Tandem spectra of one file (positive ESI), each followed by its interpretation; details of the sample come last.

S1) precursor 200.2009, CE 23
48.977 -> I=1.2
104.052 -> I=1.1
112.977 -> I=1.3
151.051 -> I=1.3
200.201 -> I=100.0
Ion formula probably C12H26NO+. Eluted at 231 s.

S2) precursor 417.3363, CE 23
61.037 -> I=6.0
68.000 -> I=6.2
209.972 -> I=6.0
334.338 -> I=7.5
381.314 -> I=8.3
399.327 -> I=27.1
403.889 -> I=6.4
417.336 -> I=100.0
C27H45O3+; most likely C27H44O3 as [M+H]+. No structure assigned. Eluted at 227 s.

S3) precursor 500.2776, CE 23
93.058 -> I=47.5
184.074 -> I=59.4 "C5H15NO4P+"
189.803 -> I=43.3
285.971 -> I=42.6
359.258 -> I=100.0 "C23H35O3+"
371.162 -> I=63.8 "C18H28O6P+"
468.157 -> I=45.8
Ion formula probably C25H43NO7P+. This scan alone may not settle the call. Confidence 0.80. Eluted at 235 s.

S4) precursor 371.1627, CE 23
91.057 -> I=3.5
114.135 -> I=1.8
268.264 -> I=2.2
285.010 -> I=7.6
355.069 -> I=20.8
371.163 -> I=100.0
Reads as siloxane background ion. Confidence 0.95. The spectrum may be mixed. Eluted at 232 s.

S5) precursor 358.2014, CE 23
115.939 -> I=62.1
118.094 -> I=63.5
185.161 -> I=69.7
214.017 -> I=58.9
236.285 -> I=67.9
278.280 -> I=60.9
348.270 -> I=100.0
Ion formula probably C21H28NO4+. This scan alone may not settle the call. Eluted at 229 s.

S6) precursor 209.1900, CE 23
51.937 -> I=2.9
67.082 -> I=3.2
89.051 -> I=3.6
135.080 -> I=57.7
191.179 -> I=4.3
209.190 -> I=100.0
The ion is C14H25O+. This scan alone may not settle the call. The spectrum may be mixed. Eluted at 233 s.

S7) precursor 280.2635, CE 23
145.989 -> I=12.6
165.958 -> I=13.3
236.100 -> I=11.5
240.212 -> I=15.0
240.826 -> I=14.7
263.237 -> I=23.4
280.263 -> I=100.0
The ion is C18H34NO+. Eluted at 228 s.

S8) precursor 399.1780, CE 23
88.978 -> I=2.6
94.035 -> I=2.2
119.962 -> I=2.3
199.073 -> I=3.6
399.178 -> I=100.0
Ion formula probably C21H28NaO6+. This scan alone may not settle the call. Eluted at 233 s.

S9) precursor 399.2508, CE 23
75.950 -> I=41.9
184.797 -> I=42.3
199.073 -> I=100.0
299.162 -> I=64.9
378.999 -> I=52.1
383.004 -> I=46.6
[M+H]+ of C18H39O7P; best candidate, uncertain: Tri(butoxyethyl)phosphate, CCCCOCCOP(=O)(OCCOCCCC)OCCOCCCC. The spectrum may be mixed. Eluted at 225 s.

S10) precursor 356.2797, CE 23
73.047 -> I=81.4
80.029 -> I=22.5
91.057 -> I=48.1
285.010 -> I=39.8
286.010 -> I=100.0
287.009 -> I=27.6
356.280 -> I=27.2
Reads as siloxane background ion. Confidence 0.95. Eluted at 226 s.

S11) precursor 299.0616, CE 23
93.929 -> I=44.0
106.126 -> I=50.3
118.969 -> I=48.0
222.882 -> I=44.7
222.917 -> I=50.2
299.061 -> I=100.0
Reads as inorganic or metal-containing ion. Confidence 0.65. Eluted at 231 s.

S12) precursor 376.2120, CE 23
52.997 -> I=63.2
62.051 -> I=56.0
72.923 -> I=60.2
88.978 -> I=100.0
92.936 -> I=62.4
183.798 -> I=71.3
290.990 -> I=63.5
Ion formula probably C21H30NO5+. This scan alone may not settle the call. Much of the strong signal is not assigned to this ion. Eluted at 234 s.

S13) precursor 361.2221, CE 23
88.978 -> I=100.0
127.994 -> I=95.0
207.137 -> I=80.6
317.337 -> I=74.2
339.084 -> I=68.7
Ion formula probably C18H33O7+. This scan alone may not settle the call. Much of the strong signal is not assigned to this ion. Eluted at 228 s.

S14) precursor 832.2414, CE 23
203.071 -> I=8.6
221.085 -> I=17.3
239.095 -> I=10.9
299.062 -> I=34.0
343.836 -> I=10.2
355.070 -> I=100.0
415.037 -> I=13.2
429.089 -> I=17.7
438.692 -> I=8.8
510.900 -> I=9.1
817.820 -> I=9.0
Reads as siloxane background ion. Confidence 0.95. Eluted at 229 s.

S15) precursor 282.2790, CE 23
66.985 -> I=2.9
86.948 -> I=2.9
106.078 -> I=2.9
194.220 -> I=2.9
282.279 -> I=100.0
Ion formula probably C18H36NO+. Eluted at 233 s.

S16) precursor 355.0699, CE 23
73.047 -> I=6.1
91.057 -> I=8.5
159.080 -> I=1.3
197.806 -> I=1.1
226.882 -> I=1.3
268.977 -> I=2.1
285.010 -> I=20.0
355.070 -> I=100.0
Reads as siloxane background ion. Confidence 0.95. Eluted at 232 s.

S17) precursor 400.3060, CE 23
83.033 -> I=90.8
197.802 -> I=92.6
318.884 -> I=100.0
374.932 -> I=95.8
Ion formula probably C22H42NO5+. This scan alone may not settle the call. Eluted at 235 s.

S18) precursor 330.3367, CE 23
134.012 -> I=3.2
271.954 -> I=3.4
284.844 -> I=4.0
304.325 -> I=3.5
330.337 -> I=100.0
Ion formula probably C20H44NO2+. Eluted at 228 s.

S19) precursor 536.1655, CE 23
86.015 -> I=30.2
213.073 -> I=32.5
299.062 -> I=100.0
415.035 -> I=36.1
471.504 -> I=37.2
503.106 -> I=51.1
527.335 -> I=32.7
Reads as siloxane background ion. This scan alone may not settle the call. Confidence 0.93. Eluted at 229 s.

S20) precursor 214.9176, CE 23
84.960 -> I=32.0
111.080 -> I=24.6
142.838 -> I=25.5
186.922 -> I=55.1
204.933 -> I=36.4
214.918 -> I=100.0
Reads as inorganic or metal-containing ion. Confidence 0.65. Eluted at 232 s.

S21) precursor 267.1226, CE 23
53.930 -> I=1.8
83.049 -> I=4.2 "C5H7O+"
101.060 -> I=4.4 "C5H9O2+"
107.049 -> I=15.0 "C7H7O+"
152.977 -> I=1.7
157.965 -> I=1.8
166.113 -> I=1.7
200.153 -> I=2.0
202.065 -> I=2.2
267.123 -> I=100.0 "C14H19O5+ precursor"
C14H19O5+; most likely C14H18O5 as [M+H]+. No structure assigned. This scan alone may not settle the call. Confidence 0.72. Eluted at 230 s.
Ranked candidates for C14H18O5 [M+H]+: COC1CC(O)C2OC(c3ccccc3)OCC2O1: 0.08 | Methyl 4,6-O-benzylidene-3-deoxy-a-glucopyranoside, COC1OC2COC(c3ccccc3)OC2CC1O: 0.07 | CC1OC2COC(c3ccccc3)OC2C(O)C1O: 0.05 | O=C(CCc1ccc(O)cc1)OCC1(CO)COC1 (in silico): 0.04 | [5-(hydroxymethyl)-2-phenyl-1,3-dioxan-5-yl]methyl acetate, CC(=O)OCC1(CO)COC(c2ccccc2)OC1 (in silico): 0.03 | not listed: 0.73

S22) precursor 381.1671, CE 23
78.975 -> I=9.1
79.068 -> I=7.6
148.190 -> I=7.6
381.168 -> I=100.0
Ion formula probably C21H26NaO5+. This ion alone may not settle the call. Eluted at 232 s.

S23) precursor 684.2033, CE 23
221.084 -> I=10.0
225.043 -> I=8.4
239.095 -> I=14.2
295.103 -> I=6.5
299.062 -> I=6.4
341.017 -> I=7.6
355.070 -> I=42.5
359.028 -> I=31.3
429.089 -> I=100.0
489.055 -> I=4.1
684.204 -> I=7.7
Reads as siloxane background ion. Confidence 0.95. Eluted at 226 s.

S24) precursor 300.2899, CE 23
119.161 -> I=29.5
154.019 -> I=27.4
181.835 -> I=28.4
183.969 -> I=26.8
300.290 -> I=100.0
Ion formula probably C18H38NO2+. Much of the strong signal is not assigned to this ion. Eluted at 225 s.

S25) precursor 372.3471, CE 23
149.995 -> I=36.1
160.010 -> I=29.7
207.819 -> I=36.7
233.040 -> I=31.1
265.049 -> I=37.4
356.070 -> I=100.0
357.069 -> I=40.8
Ion formula probably C22H46NO3+. This scan alone may not settle the call. Much of the strong signal is not assigned to this ion. The spectrum may be mixed. Eluted at 235 s.

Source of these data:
Organism or sample type: Homo sapiens
MS platform: Thermo Orbitrap Exploris 240
Preparation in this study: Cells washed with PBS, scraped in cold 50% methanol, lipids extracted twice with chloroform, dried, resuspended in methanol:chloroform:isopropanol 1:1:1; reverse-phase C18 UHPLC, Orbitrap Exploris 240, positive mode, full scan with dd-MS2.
Material: cultured fibroblast cells
Strain: HFF-hTERT fibroblasts
Treatment: mock infection
Time: 24 hours post infection
Sample metadata: infection status: Uninfected
Title: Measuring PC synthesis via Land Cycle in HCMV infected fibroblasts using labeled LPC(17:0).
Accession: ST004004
